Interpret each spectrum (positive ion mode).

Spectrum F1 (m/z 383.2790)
383.2805 58 "C22H39O5+ precursor"; 277.2191 79; 272.1582 201; 271.1528 1000 "C14H23O5+"
233.1890 65 "C16H25O+"; 209.1147 113; 177.1130 50; 166.0923 64
165.0899 106 "C10H13O2+"; 147.0804 78 "C10H11O+"; 133.0868 64; 122.0648 80
121.0660 231; 103.0561 44
[M+H]+ of C22H38O5; best candidate, uncertain: Triton X-45(n=4), CC(C)(C)CC(C)(C)c1ccc(OCCOCCOCCOCCO)cc1. Class: Benzene and substituted derivatives. (p = 0.70). Retention 5.6 min.
Possible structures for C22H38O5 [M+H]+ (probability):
- Triton X-45(n=4), CC(C)(C)CC(C)(C)c1ccc(OCCOCCOCCOCCO)cc1 (0.70)
- CCCCCC(C)(C)c1ccc(OCCOCCOCCOCCO)cc1 (0.04)
- something else (0.26)

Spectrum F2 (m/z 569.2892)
569.2892 645 "C36H41O6+ precursor"; 420.2237 27; 325.1786 123 "C21H25O3+"; 285.1476 146 "C18H21O3+"
254.1002 32; 239.1119 32; 191.1062 39; 174.0953 21
173.0961 97 "C12H13O+"; 172.0984 35; 136.0832 67; 135.0806 1000 "C9H11O+"
133.0652 92 "C9H9O+"; 108.0525 29; 107.0493 216 "C7H7O+"; 105.0707 35
[M+H]+ of C36H40O6; a weak lead is CC(C)(c1ccc(O)cc1)c1ccc(OCC(O)COc2ccc(C(C)(C)c3ccc(OCC4CO4)cc3)cc2)cc1 or something close to it. (p = 0.51). Retention 6.0 min.
Possible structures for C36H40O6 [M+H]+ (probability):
- CC1(C)c2ccc(cc2)OCC(O)COc2ccc(cc2)C(C)(C)c2ccc(cc2)OCC(O)COc2ccc1cc2 (0.30)
- CC(C)(c1ccc(O)cc1)c1ccc(OCC(O)COc2ccc(C(C)(C)c3ccc(OCC4CO4)cc3)cc2)cc1 (0.25)
- something else (0.45)

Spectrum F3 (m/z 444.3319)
444.3291 223 "C24H46NO6+ precursor"; 429.3081 85; 428.3110 155; 427.3055 1000 "C24H43O6+ loss of NH3"
321.2410 55; 316.1843 200; 316.1249 37; 315.1798 877 "C16H27O6+ from *c1ccc(OCCOCCOCCOCCOCCO)cc1"
287.0910 37; 277.2170 70; 271.1562 63; 233.1904 148 "C16H25O+ from *CCOc1ccc(C(C)(C)CC(C)(C)C)cc1"
227.1312 73; 189.0818 55; 177.1106 62; 165.0908 124 "C10H13O2+"
147.0822 98; 133.0873 105; 122.0693 80; 121.0674 123
[M+NH4]+ of C24H42O6, probably CC(C)(C)CC(C)(C)c1ccc(OCCOCCOCCOCCOCCO)cc1. Class: Benzene and substituted derivatives. (p = 0.74). Retention 5.5 min.
Possible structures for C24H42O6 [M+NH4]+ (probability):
- CC(C)(C)CC(C)(C)c1ccc(OCCOCCOCCOCCOCCO)cc1 (0.74)
- CCCCCC(C)(C)c1ccc(OCCOCCOCCOCCOCCO)cc1 (0.05)
- something else (0.21)

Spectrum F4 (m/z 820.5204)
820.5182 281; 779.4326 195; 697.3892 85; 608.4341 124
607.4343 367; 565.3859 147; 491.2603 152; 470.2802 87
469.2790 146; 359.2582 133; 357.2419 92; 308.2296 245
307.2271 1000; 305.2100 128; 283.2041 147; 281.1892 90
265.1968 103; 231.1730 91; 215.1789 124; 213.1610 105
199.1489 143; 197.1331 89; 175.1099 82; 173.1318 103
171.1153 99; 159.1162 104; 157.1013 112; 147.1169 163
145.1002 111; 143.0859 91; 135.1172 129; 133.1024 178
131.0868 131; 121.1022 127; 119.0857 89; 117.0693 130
Fragments with one fitting formula: 159.1162 C12H15+, 157.1013 C12H13+, 147.1169 C11H15+, 143.0859 C11H11+, 135.1172 C10H15+, 119.0857 C9H11+, 117.0693 C9H9+. Formula: undetermined. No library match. Retention 8.3 min.

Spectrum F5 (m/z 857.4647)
857.4634 1000 "C45H70NaO14+ precursor"; 855.4502 189; 811.4215 59 "C43H64NaO13+ loss of C2H6O"; 771.3921 59
751.3660 79; 711.3654 43; 687.3353 50; 671.3275 50
669.3175 54; 657.3597 45; 646.3323 43; 630.3290 54
629.3240 132; 617.2974 60 "C33H45O11+"; 605.2917 113; 589.2943 45 "C30H46NaO10+"
565.2662 52 "C29H41O11+"; 549.2637 44 "C27H42NaO10+"; 537.2294 53; 523.2482 56 "C25H40NaO10+"
505.2376 56 "C25H38NaO9+"; 489.2436 49 "C25H38NaO8+"; 463.1938 49; 455.1912 49
439.1925 58; 423.1982 63; 399.1635 51; 383.1678 80
381.1504 66; 373.1093 61; 343.1358 47 "C14H24NaO8+"; 316.1100 44
315.1042 265 "C12H20NaO8+"; 301.0891 96 "C11H18NaO8+"; 243.0832 85 "C9H16NaO6+"; 185.0429 78 "C6H10NaO5+"
Ion formula probably C45H70NaO14+. This ion alone may not settle the call. (p = 0.81). Retention 6.8 min.

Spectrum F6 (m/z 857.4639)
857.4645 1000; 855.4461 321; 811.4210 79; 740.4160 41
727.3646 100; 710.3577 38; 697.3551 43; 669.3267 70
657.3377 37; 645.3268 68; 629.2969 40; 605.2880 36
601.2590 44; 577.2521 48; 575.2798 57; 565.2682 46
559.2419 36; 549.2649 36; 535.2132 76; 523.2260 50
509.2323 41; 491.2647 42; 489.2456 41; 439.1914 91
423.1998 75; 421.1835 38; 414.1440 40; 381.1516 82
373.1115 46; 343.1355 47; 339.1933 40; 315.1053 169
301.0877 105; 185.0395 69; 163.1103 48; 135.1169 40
Precursor loses C2H6O to 811.4210. Fragments with one fitting formula: 135.1169 C10H15+. Formula: undetermined. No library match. Retention 6.7 min.

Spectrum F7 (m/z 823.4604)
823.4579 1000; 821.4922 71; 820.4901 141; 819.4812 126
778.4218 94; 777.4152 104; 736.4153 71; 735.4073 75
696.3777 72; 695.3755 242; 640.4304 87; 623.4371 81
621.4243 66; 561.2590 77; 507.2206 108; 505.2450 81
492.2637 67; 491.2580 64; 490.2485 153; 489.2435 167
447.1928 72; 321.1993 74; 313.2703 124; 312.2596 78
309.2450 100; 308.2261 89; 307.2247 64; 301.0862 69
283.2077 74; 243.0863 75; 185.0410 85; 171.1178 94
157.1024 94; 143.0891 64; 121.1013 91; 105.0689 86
Precursor loses C2H6O to 777.4152. Fragments with one fitting formula: 171.1178 C13H15+, 121.1013 C9H13+. Formula: undetermined. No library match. Retention 7.8 min.

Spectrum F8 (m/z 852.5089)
852.5045 1000 "C45H74NO14+ precursor"; 711.3353 280; 647.3013 275; 621.4116 364
605.4155 353; 603.4042 319; 307.2249 411 "C19H31O3+"; 305.2098 743 "C19H29O3+"
301.0890 366; 267.1567 340; 265.1921 267; 253.1536 260
231.1760 650; 213.1625 554 "C16H21+"; 213.1272 304 "C15H17O+"; 197.1308 271
195.1188 343; 185.1319 591 "C14H17+"; 175.1100 299; 173.1327 432 "C13H17+"
171.1165 621 "C13H15+"; 169.0981 297; 159.1153 386; 157.1003 595 "C12H13+"
147.1177 760 "C11H15+"; 145.1010 708 "C11H13+"; 141.0694 488 "C11H9+"; 135.0808 445 "C9H11O+"
133.1019 953 "C10H13+"; 131.0856 506 "C10H11+"; 129.0693 280 "C10H9+"; 128.0601 299
121.0996 433; 119.0856 342 "C9H11+"; 117.0689 448 "C9H9+"; 107.0888 293
Ion formula probably C45H74NO14+. (p = 0.80). Retention 6.9 min.

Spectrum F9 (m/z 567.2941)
567.2943 1000 "C34H39N4O4+ precursor"; 565.2256 52; 549.3395 79; 495.2610 88 "C32H35N2O3+ loss of C2H4N2O"
494.2665 89 "C33H36NO3+ loss of CH3N3O"; 479.2466 73 "C30H31N4O2+ loss of C4H8O2"; 422.2428 68 "C25H32N3O3+"; 421.2359 173
407.2209 89; 177.0926 85; 135.0828 100
Ion C34H39N4O4+, likely [M+H]+ of C34H38N4O4; structure open. Class: Tetrapyrroles and derivatives. A better scan would help confirm this. (p = 0.76). Retention 6.7 min.

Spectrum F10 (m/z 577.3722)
577.3665 77 "C33H53O8+ precursor"; 575.3871 68; 574.3781 58; 310.2075 190
309.2049 1000 "C18H29O4+"; 305.1494 46; 253.1445 220 "C14H21O4+"; 209.1119 62
191.1413 47; 191.1053 96 "C12H15O2+"; 175.1216 95; 174.1026 82
173.0957 368 "C12H13O+"; 135.0812 679 "C9H11O+"
Ion C33H53O8+, likely [M+H]+ of C33H52O8; structure open. (p = 0.75). Retention 6.5 min.
Possible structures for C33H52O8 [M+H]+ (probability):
- CCCCOCCOCC(O)COc1ccc(C(C)(C)c2ccc(OCC(O)COCCOCCCC)cc2)cc1 (in silico) (0.17)
- something else (0.83)

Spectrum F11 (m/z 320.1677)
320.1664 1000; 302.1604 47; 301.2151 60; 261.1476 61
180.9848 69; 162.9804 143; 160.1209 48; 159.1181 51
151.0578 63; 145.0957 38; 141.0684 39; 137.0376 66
Ion formula probably C18H26NO2S+. A better scan would help confirm this. Retention 3.0 min.

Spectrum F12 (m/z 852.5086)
852.5102 1000 "C45H74NO14+ precursor"; 671.3019 384; 647.3044 622; 621.4148 434
605.4203 507; 591.2375 374; 315.1049 408 "C24H13N+•"; 307.2281 532 "C19H31O3+"
305.2109 545 "C19H29O3+"; 265.1953 397 "C20H25+"; 231.1741 436 "C16H23O+"; 213.1648 419 "C16H21+"
199.1472 549 "C15H19+"; 187.1119 412 "C13H15O+"; 183.1145 365; 175.1101 427
173.1329 412 "C13H17+"; 171.1155 883; 167.0888 357; 159.1196 425
155.0862 720 "C12H11+"; 149.0957 677 "C10H13O+"; 147.1168 735 "C11H15+"; 145.1000 560 "C11H13+"
143.0865 449 "C11H11+"; 141.0686 363; 135.1172 581 "C10H15+"; 135.0798 385 "C9H11O+"
133.1017 861 "C10H13+"; 131.0852 923 "C10H11+"; 129.0688 528 "C10H9+"; 121.1004 502 "C9H13+"
119.0858 515 "C9H11+"; 117.0704 650 "C9H9+"; 107.0848 447 "C8H11+"; 105.0696 562 "C8H9+"
Ion formula probably C45H74NO14+. A better scan would help confirm this. (p = 0.79). Retention 6.9 min.

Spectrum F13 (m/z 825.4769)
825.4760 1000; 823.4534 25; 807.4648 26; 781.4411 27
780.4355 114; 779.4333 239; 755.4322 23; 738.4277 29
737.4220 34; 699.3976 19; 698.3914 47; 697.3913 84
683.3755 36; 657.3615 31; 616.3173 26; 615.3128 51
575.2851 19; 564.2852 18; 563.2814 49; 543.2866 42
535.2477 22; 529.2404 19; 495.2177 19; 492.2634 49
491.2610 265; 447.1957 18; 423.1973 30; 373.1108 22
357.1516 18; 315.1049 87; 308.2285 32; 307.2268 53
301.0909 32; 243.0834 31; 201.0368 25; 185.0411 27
Precursor loses C2H6O to 779.4333. Formula: undetermined. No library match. Retention 8.3 min.

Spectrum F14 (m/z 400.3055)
400.3015 22 "C22H42NO5+ precursor"; 384.2862 79; 383.2774 280 "C22H39O5+ loss of NH3"; 297.2941 35
296.2962 69 "C19H38NO+"; 273.1625 21; 272.1571 151; 271.1537 1000 "C14H23O5+"
209.1195 68; 177.1132 39; 166.0956 28; 165.0934 55
133.0850 36; 121.0645 124 "C8H9O+"
[M+NH4]+ of C22H38O5; best candidate, uncertain: Triton X-45(n=4), CC(C)(C)CC(C)(C)c1ccc(OCCOCCOCCOCCO)cc1. Class: Benzene and substituted derivatives. (p = 0.66). Retention 5.6 min.
Possible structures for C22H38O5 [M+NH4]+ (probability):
- Triton X-45(n=4), CC(C)(C)CC(C)(C)c1ccc(OCCOCCOCCOCCO)cc1 (0.66)
- CCCCCC(C)(C)c1ccc(OCCOCCOCCOCCO)cc1 (0.03)
- something else (0.31)

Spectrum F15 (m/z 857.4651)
857.4648 1000 "C45H70NaO14+ precursor"; 855.4490 100; 811.4196 63 "C43H64NaO13+ loss of C2H6O"; 797.4111 33 "C42H62NaO13+ loss of C3H8O"
771.3892 31; 751.3652 30; 711.3315 37 "C37H52NaO12+"; 699.3419 39
688.3380 50; 687.3318 219 "C35H52NaO12+"; 669.3228 66 "C35H50NaO11+"; 630.2959 30
629.2931 94; 627.3168 28; 617.3004 35; 605.2863 37
591.2538 29; 589.2926 44; 529.2379 30 "C27H38NaO9+"; 506.2470 31 "C25H39NaO9+•"
505.2386 31 "C25H38NaO9+"; 491.2670 31; 465.2081 41; 463.1916 66
455.1875 28; 423.1637 30; 411.1592 36; 401.1435 29
399.1602 73; 383.1687 50; 315.1068 127; 313.0876 35
311.1624 28; 301.0903 55; 243.0838 74 "C9H16NaO6+"; 185.0429 57 "C6H10NaO5+"
Ion formula probably C45H70NaO14+. This ion alone may not settle the call. (p = 0.78). Retention 6.8 min.

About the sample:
Organism or sample type: Cyanobacteria
Acquired on: maXis
Title: Cyanobacteria Plate 32 33 34
MassIVE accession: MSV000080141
